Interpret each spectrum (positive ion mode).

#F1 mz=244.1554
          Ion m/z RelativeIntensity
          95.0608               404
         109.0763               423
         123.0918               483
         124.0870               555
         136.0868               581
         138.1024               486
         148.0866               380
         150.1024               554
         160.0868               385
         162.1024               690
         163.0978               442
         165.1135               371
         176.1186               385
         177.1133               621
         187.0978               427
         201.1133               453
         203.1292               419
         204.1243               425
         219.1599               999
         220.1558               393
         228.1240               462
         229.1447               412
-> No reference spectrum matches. Formula: undetermined. Fragments with one fitting formula: 165.1135 C8H13N4+, 163.0978 C8H11N4+, 160.0868 C9H10N3+, 150.1024 C8H12N3+, 138.1024 C7H12N3+, 136.0868 C7H10N3+, 124.0870 C6H10N3+, 123.0918 C7H11N2+, 109.0763 C6H9N2+, 95.0608 C5H7N2+. RT = 0.6 min Energy setting: 35.

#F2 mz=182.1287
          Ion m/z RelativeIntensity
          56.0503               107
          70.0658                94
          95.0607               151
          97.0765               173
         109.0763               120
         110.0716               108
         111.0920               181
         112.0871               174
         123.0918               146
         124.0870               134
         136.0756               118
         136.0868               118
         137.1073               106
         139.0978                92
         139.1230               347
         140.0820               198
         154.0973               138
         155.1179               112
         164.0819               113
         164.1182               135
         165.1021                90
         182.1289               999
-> Best ion formula, uncertain: C9H16N3O+. Confidence 0.86. The spectrum may be mixed. RT = 0.6 min Energy setting: 35.
Assigned peaks: 56.0503 C3H6N+; 70.0658 C4H8N+; 95.0607 C5H7N2+; 97.0765 C5H9N2+; 109.0763 C6H9N2+; 110.0716 C5H8N3+; 111.0920 C6H11N2+; 112.0871 C5H10N3+; 123.0918 C7H11N2+; 124.0870 C6H10N3+; 136.0756 C8H10NO+; 136.0868 C7H10N3+; 137.1073 C8H13N2+; 139.1230 C8H15N2+; 140.0820 C6H10N3O+; 154.0973 C7H12N3O+; 155.1179 C8H15N2O+; 164.1182 C9H14N3+; 165.1021 C9H13N2O+; 182.1289 C9H16N3O+ precursor

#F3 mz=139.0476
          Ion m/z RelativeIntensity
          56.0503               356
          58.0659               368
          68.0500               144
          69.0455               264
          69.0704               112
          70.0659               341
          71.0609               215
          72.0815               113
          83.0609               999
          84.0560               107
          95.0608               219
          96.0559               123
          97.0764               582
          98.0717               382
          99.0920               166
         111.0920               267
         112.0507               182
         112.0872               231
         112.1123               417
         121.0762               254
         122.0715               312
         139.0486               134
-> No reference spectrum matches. Formula: undetermined. Fragments with one fitting formula: 83.0609 C4H7N2+, 71.0609 C3H7N2+, 68.0500 C4H6N+. RT = 0.5 min Energy setting: 35.

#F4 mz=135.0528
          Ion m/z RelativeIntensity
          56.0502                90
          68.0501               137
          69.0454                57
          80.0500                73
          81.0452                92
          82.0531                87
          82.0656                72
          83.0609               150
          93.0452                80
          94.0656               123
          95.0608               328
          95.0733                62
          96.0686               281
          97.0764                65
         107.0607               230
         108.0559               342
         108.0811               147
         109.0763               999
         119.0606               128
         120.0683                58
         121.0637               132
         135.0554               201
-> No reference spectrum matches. Formula: undetermined. Fragments with one fitting formula: 95.0608 C5H7N2+, 93.0452 C5H5N2+, 83.0609 C4H7N2+, 82.0656 C5H8N+, 81.0452 C4H5N2+, 80.0500 C5H6N+, 69.0454 C3H5N2+, 68.0501 C4H6N+. RT = 0.5 min Energy setting: 35.

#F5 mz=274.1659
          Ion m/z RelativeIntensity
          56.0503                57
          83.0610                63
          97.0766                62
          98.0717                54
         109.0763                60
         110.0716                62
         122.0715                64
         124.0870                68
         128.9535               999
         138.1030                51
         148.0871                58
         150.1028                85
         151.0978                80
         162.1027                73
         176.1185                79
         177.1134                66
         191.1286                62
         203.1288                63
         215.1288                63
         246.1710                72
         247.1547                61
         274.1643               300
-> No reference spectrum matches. Formula: undetermined. Fragments with one fitting formula: 162.1027 C9H12N3+, 151.0978 C7H11N4+, 150.1028 C8H12N3+, 148.0871 C8H10N3+, 138.1030 C7H12N3+, 124.0870 C6H10N3+, 122.0715 C6H8N3+, 110.0716 C5H8N3+, 109.0763 C6H9N2+, 98.0717 C4H8N3+, 97.0766 C5H9N2+, 83.0610 C4H7N2+. The spectrum may be mixed. RT = 0.7 min Energy setting: 35.

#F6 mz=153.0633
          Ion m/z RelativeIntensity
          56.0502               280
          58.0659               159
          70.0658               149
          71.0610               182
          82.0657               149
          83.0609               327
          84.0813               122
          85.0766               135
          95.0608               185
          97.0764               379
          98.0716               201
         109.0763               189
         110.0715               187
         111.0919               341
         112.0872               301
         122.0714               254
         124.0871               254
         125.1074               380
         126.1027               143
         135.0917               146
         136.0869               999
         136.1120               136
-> Best ion formula, uncertain: C5H10N2NaO2+. Another ion of the same compound would help confirm this. The spectrum may be mixed. RT = 0.5 min Energy setting: 35.

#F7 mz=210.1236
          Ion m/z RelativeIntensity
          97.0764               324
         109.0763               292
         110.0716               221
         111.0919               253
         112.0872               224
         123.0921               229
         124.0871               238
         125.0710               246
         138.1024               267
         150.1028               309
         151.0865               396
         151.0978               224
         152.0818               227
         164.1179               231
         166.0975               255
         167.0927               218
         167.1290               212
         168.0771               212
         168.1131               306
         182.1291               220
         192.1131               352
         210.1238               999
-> Best ion formula, uncertain: C10H16N3O2+. Confidence 0.83. The spectrum may be mixed. RT = 0.7 min Energy setting: 35.
Assigned peaks: 97.0764 C5H9N2+; 109.0763 C6H9N2+; 110.0716 C5H8N3+; 111.0919 C6H11N2+; 112.0872 C5H10N3+; 123.0921 C7H11N2+; 124.0871 C6H10N3+; 125.0710 C6H9N2O+; 138.1024 C7H12N3+; 150.1028 C8H12N3+; 151.0865 C8H11N2O+; 152.0818 C7H10N3O+; 164.1179 C9H14N3+; 166.0975 C8H12N3O+; 168.0771 C7H10N3O2+; 168.1131 C8H14N3O+; 182.1291 C9H16N3O+; 192.1131 C10H14N3O+; 210.1238 C10H16N3O2+ precursor

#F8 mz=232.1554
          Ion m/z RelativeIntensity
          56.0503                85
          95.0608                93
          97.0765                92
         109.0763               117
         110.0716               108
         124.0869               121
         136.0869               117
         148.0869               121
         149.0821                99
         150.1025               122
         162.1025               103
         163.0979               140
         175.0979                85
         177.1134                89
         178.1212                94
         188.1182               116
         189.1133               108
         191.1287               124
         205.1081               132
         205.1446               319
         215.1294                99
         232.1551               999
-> Best ion formula, uncertain: C12H18N5+. Another ion of the same compound would help confirm this. Confidence 0.76. RT = 0.6 min Energy setting: 35.
Assigned peaks: 56.0503 C3H6N+; 95.0608 C5H7N2+; 97.0765 C5H9N2+; 109.0763 C6H9N2+; 110.0716 C5H8N3+; 124.0869 C6H10N3+; 136.0869 C7H10N3+; 148.0869 C8H10N3+; 149.0821 C7H9N4+; 150.1025 C8H12N3+; 162.1025 C9H12N3+; 163.0979 C8H11N4+; 175.0979 C9H11N4+; 178.1212 C9H14N4+•; 188.1182 C11H14N3+; 189.1133 C10H13N4+; 191.1287 C10H15N4+; 205.1446 C11H17N4+; 215.1294 C12H15N4+; 232.1551 C12H18N5+ precursor

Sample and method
Source: Bacteroides thetaiotaomicron
Acquired on: Thermo Q-Exactive HF
Method: HILIC-HRMS
Treatment: 13C-labelled inulin tracer
Material: microbial cells
Strain: ATCC 29148
Time: 24 h
Study: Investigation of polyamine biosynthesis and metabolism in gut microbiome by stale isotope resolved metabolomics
